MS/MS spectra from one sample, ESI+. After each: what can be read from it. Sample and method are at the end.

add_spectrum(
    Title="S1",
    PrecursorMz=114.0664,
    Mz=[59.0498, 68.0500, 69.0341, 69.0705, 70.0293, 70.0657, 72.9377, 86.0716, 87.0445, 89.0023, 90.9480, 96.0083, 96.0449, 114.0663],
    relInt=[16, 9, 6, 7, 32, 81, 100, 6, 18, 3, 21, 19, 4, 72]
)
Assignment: Tentative composition C4H8N3O+. RT 6.5 min.

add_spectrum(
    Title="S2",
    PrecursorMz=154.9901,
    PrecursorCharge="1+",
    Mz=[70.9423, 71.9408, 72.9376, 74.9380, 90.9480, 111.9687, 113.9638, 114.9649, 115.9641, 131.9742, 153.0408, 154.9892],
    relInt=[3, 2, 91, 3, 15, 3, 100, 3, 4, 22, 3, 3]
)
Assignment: Likely inorganic or metal-containing ion. (p = 0.80). RT 6.5 min.

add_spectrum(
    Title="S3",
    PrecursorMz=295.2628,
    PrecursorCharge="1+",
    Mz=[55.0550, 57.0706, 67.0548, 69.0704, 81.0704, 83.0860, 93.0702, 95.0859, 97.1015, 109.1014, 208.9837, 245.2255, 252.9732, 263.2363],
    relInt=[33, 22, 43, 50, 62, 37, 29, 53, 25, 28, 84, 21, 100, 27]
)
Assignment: Ion formula C19H35O2+; adduct and structure open. (p = 0.98). RT 6.5 min.
Peak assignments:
- 55.0550 C4H7+
- 57.0706 C4H9+
- 67.0548 C5H7+
- 69.0704 C5H9+
- 81.0704 C6H9+
- 83.0860 C6H11+
- 93.0702 C7H9+
- 95.0859 C7H11+
- 97.1015 C7H13+
- 109.1014 C8H13+
- 263.2363 C18H31O+ loss of CH4O

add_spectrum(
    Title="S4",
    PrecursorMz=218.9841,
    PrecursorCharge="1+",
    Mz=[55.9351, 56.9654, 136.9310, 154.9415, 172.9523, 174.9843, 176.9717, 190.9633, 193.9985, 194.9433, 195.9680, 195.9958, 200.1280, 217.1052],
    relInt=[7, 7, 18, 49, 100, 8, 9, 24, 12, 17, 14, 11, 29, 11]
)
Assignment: Likely inorganic or metal-containing ion. This scan alone may not settle the call. (p = 0.78). RT 6.5 min.

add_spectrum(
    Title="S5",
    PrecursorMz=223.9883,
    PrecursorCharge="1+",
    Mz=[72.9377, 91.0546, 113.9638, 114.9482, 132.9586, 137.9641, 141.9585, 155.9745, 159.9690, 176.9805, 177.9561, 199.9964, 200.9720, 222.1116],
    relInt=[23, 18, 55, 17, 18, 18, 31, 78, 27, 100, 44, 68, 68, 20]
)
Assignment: Likely inorganic or metal-containing ion. This scan alone may not settle the call. (p = 0.78). RT 6.5 min.

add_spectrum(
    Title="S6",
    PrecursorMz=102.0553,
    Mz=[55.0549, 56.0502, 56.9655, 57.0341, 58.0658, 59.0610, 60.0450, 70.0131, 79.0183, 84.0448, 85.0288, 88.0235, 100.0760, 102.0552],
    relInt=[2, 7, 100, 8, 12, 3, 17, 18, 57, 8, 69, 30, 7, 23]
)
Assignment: Tentative composition C4H8NO2+. Some main peaks are unassigned, so the spectrum may be mixed. RT 6.5 min.

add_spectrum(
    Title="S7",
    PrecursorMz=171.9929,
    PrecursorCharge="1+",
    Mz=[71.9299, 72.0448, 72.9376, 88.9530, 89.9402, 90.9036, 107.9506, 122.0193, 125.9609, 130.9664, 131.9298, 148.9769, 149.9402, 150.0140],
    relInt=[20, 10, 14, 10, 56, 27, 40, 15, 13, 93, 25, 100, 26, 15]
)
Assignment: Likely inorganic or metal-containing ion. (p = 0.80). RT 6.5 min.

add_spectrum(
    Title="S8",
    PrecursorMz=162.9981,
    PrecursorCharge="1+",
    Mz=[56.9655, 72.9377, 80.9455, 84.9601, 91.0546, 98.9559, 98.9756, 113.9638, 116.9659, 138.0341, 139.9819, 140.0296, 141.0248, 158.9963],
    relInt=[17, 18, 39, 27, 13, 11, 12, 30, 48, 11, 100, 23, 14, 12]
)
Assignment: Likely inorganic or metal-containing ion. This scan alone may not settle the call. (p = 0.78). RT 6.5 min.

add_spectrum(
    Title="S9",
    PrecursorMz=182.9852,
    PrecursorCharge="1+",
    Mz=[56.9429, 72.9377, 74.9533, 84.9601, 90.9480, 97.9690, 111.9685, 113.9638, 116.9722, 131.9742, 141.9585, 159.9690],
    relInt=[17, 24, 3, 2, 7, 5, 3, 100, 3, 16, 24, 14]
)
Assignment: Likely inorganic or metal-containing ion. (p = 0.80). RT 6.5 min.

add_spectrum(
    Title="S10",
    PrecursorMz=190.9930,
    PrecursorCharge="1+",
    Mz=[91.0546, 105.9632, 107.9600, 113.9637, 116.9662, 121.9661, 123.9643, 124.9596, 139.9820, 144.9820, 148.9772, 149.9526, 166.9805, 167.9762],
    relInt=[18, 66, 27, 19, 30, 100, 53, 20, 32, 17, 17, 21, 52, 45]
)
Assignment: Likely inorganic or metal-containing ion. (p = 0.80). RT 6.5 min.

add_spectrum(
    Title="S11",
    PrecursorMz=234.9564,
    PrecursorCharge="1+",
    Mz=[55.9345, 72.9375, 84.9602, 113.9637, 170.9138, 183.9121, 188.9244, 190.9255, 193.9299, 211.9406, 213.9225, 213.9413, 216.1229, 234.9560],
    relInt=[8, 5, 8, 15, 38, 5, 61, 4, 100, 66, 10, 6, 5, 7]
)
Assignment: Likely inorganic or metal-containing ion. (p = 0.80). RT 6.5 min.

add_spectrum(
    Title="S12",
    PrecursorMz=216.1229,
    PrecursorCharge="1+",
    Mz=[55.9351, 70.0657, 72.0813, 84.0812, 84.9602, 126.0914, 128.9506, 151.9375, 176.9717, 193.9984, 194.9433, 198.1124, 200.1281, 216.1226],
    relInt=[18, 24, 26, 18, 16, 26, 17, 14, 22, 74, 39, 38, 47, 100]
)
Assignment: Ion formula C10H18NO4+; adduct and structure open. This scan alone may not settle the call. RT 6.5 min.

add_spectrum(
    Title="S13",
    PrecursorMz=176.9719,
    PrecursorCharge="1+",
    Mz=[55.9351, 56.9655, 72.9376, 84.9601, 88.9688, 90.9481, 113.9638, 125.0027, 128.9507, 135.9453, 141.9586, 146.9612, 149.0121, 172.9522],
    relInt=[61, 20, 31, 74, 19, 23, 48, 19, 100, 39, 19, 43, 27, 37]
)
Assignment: Likely inorganic or metal-containing ion. (p = 0.80). RT 6.5 min.

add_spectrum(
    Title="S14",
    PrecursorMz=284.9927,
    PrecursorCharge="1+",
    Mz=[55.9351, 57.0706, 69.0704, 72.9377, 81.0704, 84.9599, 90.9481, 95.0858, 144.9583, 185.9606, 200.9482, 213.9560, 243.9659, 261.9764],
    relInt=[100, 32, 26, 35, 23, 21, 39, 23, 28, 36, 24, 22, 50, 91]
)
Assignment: Reads as iron adduct ion (FeC9H11NO6+). (p = 0.79). RT 6.5 min.

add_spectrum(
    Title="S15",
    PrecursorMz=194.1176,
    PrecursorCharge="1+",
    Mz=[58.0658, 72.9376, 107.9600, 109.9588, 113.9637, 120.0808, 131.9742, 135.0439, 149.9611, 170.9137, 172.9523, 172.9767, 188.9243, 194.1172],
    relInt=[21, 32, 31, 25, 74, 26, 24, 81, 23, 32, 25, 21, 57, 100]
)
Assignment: Ion C11H16NO2+, likely [M+H]+ of C11H15NO2; structure open. RT 6.5 min.

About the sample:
Organism: Mus musculus
Acquired on: Q Exactive Plus
Preparation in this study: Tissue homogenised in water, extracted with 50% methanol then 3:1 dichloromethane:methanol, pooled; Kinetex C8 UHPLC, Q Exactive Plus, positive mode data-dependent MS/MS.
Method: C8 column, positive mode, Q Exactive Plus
Strain: C3H/HeJ
Material: liver
Time: 17 days after infection
Treatment: infected, carnitine
Health: acute Chagas disease
Project: carnitine treatment, acute stage Chagas disease, liver and oesophagus, positive mode
